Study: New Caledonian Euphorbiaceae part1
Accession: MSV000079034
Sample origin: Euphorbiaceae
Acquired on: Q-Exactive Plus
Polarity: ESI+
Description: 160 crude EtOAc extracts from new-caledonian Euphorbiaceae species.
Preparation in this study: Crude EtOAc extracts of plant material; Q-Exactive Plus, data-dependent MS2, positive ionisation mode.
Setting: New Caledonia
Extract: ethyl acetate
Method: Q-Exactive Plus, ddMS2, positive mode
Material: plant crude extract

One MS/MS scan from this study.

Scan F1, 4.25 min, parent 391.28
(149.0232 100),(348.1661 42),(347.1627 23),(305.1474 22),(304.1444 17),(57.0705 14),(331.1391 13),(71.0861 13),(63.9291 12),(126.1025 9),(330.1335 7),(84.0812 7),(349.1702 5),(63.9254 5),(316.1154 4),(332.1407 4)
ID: Small ions: 84.0812 C5H10N+, 71.0861 C5H11+, 57.0705 C4H9+. No confident formula. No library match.
